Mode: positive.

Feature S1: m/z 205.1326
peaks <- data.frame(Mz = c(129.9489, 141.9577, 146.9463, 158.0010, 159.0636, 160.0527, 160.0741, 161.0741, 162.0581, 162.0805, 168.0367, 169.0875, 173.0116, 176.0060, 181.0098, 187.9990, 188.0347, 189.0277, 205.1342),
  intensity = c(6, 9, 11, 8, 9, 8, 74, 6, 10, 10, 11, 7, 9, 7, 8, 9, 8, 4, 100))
Composition C12H17N2O+; not identified further. This scan alone may not settle the call. Observed at 0.7 min.

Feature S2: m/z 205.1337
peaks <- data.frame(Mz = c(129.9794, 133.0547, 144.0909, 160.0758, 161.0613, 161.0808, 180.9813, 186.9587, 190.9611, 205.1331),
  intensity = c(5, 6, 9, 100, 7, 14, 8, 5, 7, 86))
Ion C12H17N2O+, likely [M+H]+ of C12H16N2O; structure open. Estimated probability 0.87. Observed at 0.7 min.
Peak assignments: 160.0758 C10H10NO+ loss of C2H7N | 205.1331 C12H17N2O+ (precursor)
Possible structures for C12H16N2O [M+H]+ (probability): Bufotenine, CN(C)CCc1c[nH]c2ccc(O)cc12: 29% | Psilocin, CN(C)CCc1c[nH]c2cccc(O)c12: 4% | 5-Methoxygramine, COc1ccc2[nH]cc(CN(C)C)c2c1: 3% | not listed: 64%

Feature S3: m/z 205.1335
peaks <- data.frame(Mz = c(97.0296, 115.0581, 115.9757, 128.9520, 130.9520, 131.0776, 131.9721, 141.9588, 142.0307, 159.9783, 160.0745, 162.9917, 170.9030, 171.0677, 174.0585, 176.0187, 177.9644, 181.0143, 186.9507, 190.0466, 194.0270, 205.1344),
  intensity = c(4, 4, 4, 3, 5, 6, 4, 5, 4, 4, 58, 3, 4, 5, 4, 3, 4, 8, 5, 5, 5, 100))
Ion C12H17N2O+, likely [M+H]+ of C12H16N2O; structure open. Observed at 0.8 min.

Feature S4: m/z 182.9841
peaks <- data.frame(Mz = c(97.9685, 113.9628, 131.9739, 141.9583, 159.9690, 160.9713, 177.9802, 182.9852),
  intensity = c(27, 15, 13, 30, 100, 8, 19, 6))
Reads as inorganic or metal-containing ion. Estimated probability 0.80. Observed at 0.8 min.

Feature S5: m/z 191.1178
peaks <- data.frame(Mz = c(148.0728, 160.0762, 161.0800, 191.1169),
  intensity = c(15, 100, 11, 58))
Ion C11H15N2O+, likely [M+H]+ of C11H14N2O; structure open. This scan alone may not settle the call. Estimated probability 0.93. Observed at 0.8 min.
Peak assignments: 160.0762 C10H10NO+ loss of CH5N | 191.1169 C11H15N2O+ (precursor)
Possible structures for C11H14N2O [M+H]+ (probability): N-Methylserotonin, CNCCc1c[nH]c2ccc(O)cc12: 22% | Norpsilocin, CNCCc1c[nH]c2cccc(O)c12: 6% | alline, CN1CCC2(O)c3ccccc3NC12: 4% | not listed: 68%

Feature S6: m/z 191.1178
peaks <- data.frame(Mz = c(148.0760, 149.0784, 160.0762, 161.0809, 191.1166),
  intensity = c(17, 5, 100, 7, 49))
Ion C11H15N2O+, likely [M+H]+ of C11H14N2O; structure open. Class: Indoles and derivatives. This scan alone may not settle the call. Estimated probability 0.93. Observed at 0.8 min.
Peak assignments: 148.0760 C9H10NO+ loss of C2H5N | 160.0762 C10H10NO+ loss of CH5N | 191.1166 C11H15N2O+ (precursor)
Possible structures for C11H14N2O [M+H]+ (probability): N-Methylserotonin, CNCCc1c[nH]c2ccc(O)cc12: 22% | Norpsilocin, CNCCc1c[nH]c2cccc(O)c12: 6% | alline, CN1CCC2(O)c3ccccc3NC12: 4% | not listed: 68%

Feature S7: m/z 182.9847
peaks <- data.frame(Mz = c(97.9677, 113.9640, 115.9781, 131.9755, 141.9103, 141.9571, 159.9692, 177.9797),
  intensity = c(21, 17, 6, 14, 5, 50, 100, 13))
Reads as inorganic or metal-containing ion. Estimated probability 0.80. Observed at 0.8 min.

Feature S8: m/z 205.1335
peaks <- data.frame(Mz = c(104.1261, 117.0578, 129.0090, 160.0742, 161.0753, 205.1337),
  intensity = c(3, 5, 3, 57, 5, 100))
Composition C12H17N2O+; not identified further. This scan alone may not settle the call. Observed at 1.0 min.

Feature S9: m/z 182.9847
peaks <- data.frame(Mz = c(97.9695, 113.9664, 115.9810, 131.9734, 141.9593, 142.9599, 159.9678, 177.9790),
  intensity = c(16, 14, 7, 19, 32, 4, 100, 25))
Reads as inorganic or metal-containing ion. Estimated probability 0.80. Observed at 1.0 min.

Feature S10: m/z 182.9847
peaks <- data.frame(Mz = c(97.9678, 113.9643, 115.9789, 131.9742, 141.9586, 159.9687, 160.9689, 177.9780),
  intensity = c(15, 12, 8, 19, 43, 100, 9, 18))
Reads as inorganic or metal-containing ion. Estimated probability 0.80. Observed at 1.0 min.

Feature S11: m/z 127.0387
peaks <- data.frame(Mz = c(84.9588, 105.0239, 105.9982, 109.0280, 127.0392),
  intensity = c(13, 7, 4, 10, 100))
Best ion formula, uncertain: C6H7O3+. This scan alone may not settle the call. Observed at 1.0 min.

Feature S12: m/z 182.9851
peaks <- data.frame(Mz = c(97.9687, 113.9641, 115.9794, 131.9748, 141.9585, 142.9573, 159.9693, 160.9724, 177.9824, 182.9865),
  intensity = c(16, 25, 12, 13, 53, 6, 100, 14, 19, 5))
Reads as inorganic or metal-containing ion. Estimated probability 0.80. Observed at 1.1 min.

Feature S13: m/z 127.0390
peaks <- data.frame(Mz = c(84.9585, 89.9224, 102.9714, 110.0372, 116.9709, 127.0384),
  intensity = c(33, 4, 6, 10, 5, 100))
Best ion formula, uncertain: C6H7O3+. Observed at 1.1 min.

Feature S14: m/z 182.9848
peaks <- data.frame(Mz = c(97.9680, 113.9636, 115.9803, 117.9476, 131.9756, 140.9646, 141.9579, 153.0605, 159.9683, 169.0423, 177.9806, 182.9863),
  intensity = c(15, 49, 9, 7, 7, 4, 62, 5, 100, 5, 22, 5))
Reads as inorganic or metal-containing ion. Estimated probability 0.80. Observed at 1.1 min.

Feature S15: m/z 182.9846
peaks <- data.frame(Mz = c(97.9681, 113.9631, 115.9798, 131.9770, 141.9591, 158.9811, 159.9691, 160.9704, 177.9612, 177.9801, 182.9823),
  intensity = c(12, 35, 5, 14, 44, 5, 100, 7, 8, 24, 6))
Reads as inorganic or metal-containing ion. Estimated probability 0.80. Observed at 1.1 min.

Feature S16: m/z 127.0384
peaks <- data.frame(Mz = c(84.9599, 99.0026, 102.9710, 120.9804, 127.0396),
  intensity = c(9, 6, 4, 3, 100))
Reads as inorganic or metal-containing ion. Estimated probability 0.80. Observed at 1.1 min.

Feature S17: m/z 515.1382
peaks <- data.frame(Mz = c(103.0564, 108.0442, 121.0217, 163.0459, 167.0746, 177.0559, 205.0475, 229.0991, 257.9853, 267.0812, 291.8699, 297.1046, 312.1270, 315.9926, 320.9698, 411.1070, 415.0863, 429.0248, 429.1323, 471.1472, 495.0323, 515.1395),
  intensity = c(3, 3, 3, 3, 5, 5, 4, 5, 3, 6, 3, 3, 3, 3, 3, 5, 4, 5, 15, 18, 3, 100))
Best ion formula, uncertain: C20H28NaO14+. This ion alone may not settle the call. Observed at 1.1 min.

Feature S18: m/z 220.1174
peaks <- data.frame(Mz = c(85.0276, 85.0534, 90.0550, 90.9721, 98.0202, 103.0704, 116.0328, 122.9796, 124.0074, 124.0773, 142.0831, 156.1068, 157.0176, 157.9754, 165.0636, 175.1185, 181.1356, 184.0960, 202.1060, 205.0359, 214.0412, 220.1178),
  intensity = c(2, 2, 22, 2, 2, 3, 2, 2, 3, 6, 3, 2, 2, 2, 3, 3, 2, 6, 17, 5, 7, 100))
Tentatively pantothenic acid, CC(C)(CO)C(O)C(=O)NCCC(=O)O (C9H17NO5, [M+H]+). Observed at 1.1 min.

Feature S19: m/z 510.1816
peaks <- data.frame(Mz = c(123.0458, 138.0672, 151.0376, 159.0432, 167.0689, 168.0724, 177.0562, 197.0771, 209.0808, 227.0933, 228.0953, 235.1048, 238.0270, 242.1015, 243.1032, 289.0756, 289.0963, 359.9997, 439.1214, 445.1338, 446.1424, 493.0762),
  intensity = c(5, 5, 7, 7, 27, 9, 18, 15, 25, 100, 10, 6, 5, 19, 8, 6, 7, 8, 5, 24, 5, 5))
Best ion formula, uncertain: C20H32NO14+. Estimated probability 0.82. Observed at 1.1 min.
Peak assignments: 159.0432 C10H7O2+ | 177.0562 C13H7N+• | 209.0808 C11H13O4+ | 227.0933 C14H13NO2+• | 242.1015 C11H16NO5+ | 289.0756 C8H17O11+ | 445.1338 C19H25O12+ loss of CH7NO2

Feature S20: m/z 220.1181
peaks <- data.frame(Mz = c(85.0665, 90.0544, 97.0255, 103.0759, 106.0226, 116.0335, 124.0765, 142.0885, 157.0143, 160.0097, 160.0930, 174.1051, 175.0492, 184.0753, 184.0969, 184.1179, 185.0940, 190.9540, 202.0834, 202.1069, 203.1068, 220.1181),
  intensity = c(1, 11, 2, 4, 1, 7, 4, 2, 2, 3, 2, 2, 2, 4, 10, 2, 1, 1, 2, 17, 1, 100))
Likely pantothenic acid, CC(C)(CO)C(O)C(=O)NCCC(=O)O (C9H17NO5, [M+H]+). This scan alone may not settle the call. Estimated probability 0.86. Observed at 1.1 min.
Peak assignments: 90.0544 C3H8NO2+ | 103.0759 C5H11O2+ (piece *C(O)C(C)(C)CO) | 116.0335 C4H6NO3+ (piece *C(=O)NCCC(=O)O) | 124.0765 C7H10NO+ loss of C2H8O4 | 184.0969 C9H14NO3+ loss of 2 H2O | 202.1069 C9H16NO4+ loss of H2O | 220.1181 C9H18NO5+ (precursor)
Possible structures for C9H17NO5 [M+H]+ (probability): pantothenic acid, CC(C)(CO)C(O)C(=O)NCCC(=O)O: 86% | not listed: 14%

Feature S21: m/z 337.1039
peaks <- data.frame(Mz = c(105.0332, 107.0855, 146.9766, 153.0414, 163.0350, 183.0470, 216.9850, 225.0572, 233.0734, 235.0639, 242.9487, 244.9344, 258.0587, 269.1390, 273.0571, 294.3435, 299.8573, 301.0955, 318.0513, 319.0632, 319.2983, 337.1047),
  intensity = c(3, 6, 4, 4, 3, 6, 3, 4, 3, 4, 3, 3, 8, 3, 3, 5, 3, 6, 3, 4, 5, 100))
Best ion formula, uncertain: C18H18NaO5+. This scan alone may not settle the call. Observed at 1.1 min.

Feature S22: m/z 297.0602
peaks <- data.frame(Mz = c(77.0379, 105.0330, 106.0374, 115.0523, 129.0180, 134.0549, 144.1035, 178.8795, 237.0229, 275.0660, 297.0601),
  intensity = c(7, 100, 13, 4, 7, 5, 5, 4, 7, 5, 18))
Best ion formula, uncertain: C13H13O8+. This scan alone may not settle the call. Estimated probability 0.80. Observed at 1.1 min.
Peak assignments: 77.0379 C6H5+ | 105.0330 C7H5O+ | 129.0180 C5H5O4+ | 297.0601 C13H13O8+ (precursor)

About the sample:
Species: Citrus sinensis
Instrument: maXis 4G
Preparation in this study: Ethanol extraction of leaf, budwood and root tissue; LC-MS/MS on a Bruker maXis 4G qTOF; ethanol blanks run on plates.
Health: Non-Survivor
Strain: Ruby Red scion
Extract: ethanol
Disease rating: 1
Setting: orchard grove
Material: Budwood
Genotype: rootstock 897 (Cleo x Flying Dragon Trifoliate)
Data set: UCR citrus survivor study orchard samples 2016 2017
